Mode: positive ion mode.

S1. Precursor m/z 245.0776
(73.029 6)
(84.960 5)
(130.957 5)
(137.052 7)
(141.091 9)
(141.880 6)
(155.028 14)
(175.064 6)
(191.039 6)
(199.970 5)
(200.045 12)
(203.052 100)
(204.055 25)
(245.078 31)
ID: The ion is C12H14NaO4+. This ion alone may not settle the call. Some main peaks are unassigned, so the spectrum may be mixed. Retention time: 1.5 min.

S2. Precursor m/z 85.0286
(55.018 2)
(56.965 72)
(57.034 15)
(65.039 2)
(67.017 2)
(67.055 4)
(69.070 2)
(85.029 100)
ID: Ion formula probably C4H5O2+. Possibly formed in the source. Retention time: 1.6 min.

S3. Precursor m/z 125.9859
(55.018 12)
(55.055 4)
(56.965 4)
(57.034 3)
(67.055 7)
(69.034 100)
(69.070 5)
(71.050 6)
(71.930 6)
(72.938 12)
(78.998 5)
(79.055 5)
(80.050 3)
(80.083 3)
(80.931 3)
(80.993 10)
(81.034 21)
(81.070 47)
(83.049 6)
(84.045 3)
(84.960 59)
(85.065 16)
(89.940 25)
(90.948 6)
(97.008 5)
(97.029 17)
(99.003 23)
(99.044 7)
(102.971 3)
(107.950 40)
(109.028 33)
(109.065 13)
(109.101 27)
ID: No confident match or formula. Retention time: 1.6 min.

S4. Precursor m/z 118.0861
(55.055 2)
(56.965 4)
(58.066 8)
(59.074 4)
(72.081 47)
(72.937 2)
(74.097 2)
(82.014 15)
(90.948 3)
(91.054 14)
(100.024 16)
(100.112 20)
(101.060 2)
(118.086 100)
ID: The ion is C5H12NO2+. Retention time: 1.4 min.

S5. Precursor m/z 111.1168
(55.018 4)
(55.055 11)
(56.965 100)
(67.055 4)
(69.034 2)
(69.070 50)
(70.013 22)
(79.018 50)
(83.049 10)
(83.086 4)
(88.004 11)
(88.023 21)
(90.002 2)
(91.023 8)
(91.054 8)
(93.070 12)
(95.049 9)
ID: Ion formula probably C8H15+. This scan alone may not settle the call. Some main peaks are unassigned, so the spectrum may be mixed. Retention time: 1.5 min.

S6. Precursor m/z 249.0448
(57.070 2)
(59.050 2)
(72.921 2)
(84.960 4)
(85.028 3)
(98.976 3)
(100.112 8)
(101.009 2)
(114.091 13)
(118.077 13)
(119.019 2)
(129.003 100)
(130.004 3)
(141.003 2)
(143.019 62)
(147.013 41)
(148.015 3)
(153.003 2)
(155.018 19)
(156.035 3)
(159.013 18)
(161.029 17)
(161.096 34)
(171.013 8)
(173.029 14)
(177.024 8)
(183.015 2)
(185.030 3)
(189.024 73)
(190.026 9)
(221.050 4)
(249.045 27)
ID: Neutral losses: C2H4O2 to 189.024. Retention time: 1.4 min.

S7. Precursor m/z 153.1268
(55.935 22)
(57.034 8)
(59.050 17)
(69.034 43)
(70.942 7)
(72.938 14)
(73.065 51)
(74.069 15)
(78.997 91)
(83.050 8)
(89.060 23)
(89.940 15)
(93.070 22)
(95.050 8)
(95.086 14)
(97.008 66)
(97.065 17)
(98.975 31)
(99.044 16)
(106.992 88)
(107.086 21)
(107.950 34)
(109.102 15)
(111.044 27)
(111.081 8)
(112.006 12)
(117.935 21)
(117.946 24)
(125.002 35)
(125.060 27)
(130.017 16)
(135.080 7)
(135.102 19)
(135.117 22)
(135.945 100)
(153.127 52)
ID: C10H17O+; most likely C10H16O as [M+H]+. No structure assigned. Some main peaks are unassigned, so the spectrum may be mixed. Retention time: 1.5 min.

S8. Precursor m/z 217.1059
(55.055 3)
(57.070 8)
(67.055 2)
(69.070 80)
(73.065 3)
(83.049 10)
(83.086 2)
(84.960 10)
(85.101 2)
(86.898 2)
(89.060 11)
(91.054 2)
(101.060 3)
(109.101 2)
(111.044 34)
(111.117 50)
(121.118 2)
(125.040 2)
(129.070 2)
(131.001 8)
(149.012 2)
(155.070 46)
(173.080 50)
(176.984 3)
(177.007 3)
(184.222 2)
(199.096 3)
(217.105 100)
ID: Formula candidates: C10H17O5+ (82% of fragment height). Top candidate: [M+H]+ of C10H16O5. Assuming C10H17O5+: peaks explained: 173.080 C8H13O4+, 155.070 C8H11O3+, 111.117 C8H15+, 111.044 C6H7O2+, 101.060 C5H9O2+, 89.060 C4H9O2+, 83.049 C5H7O+, 69.070 C5H9+, 57.070 C4H9+. Retention time: 1.4 min.

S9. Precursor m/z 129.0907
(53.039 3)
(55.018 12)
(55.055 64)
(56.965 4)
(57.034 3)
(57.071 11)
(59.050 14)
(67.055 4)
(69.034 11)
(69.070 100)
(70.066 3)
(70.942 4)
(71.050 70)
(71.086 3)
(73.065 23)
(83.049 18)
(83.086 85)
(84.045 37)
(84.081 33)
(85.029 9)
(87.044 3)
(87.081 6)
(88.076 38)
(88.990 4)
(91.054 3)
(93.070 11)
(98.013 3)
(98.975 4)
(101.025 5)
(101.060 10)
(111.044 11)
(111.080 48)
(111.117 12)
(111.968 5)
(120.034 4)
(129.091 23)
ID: Neutral losses: H2O to 111.080, CH2O2 to 83.086, C2H6O to 83.049, C2H4O2 to 69.070. By mass alone: 111.080 C7H11O+, 101.060 C5H9O2+, 88.076 C4H10NO+, 87.081 C5H11O+, 85.029 C4H5O2+, 84.081 C5H10N+, 84.045 C4H6NO+, 83.086 C6H11+, 83.049 C5H7O+, 73.065 C4H9O+, 71.050 C4H7O+, 69.070 C5H9+, 69.034 C4H5O+, 59.050 C3H7O+, 57.071 C4H9+, 55.055 C4H7+, 55.018 C3H3O+. Retention time: 1.5 min.

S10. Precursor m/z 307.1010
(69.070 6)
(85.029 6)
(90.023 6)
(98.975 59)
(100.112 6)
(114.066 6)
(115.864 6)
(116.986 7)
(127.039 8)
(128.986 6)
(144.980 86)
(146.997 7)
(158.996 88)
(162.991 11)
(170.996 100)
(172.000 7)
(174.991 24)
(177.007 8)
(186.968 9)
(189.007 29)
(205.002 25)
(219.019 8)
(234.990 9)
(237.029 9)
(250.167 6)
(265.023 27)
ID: Reads as metal adduct ion. Confidence 0.51. Retention time: 1.5 min.

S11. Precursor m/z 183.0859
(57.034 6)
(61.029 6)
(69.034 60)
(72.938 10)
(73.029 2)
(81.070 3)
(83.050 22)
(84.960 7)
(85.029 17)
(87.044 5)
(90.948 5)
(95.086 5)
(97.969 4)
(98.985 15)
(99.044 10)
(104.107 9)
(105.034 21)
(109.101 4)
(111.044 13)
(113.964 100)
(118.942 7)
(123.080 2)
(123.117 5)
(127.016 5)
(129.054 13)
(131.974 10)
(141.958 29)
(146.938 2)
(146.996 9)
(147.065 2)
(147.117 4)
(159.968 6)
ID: The ion is C6H15O6+. Some main peaks are unassigned, so the spectrum may be mixed. Retention time: 1.6 min.

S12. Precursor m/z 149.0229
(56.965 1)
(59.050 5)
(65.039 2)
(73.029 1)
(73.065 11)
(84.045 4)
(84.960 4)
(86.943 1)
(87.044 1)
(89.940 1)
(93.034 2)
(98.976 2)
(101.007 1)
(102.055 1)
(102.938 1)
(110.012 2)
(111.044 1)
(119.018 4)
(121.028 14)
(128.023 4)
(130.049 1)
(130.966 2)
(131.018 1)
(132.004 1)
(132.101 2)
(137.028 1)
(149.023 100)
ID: Ion formula probably C8H5O3+. This scan alone may not settle the call. Retention time: 1.5 min.

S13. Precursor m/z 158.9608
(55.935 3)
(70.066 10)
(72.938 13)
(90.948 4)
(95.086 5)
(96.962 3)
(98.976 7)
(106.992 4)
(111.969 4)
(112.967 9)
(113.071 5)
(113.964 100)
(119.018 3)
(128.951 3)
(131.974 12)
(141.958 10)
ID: Reads as inorganic or metal-containing ion. Confidence 0.80. Retention time: 1.5 min.

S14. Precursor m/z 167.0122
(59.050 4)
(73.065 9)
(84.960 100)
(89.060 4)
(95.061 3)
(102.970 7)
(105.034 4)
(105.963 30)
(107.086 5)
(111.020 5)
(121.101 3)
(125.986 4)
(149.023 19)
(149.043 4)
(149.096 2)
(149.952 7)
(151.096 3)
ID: Reads as inorganic or metal-containing ion. This scan alone may not settle the call. Confidence 0.78. Retention time: 1.5 min.

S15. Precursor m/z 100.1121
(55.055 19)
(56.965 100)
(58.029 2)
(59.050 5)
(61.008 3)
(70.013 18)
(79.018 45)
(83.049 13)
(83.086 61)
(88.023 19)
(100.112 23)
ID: The ion is C6H14N+. Retention time: 1.4 min.

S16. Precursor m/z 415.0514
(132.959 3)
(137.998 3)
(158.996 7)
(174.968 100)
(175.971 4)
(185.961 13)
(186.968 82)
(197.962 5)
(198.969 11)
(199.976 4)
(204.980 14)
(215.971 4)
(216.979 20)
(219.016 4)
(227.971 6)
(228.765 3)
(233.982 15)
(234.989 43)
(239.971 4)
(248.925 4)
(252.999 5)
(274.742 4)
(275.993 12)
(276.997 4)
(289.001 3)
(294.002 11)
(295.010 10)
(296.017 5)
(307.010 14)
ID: Reads as inorganic or metal-containing ion. Confidence 0.80. Retention time: 1.5 min.

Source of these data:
The study covers: Bacteria, Fungi
Acquired on: Q Exactive Plus
Material: building material coupon swab
Setting: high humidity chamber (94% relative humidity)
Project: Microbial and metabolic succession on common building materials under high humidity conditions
Keywords: metabolomics, built environment
Accession: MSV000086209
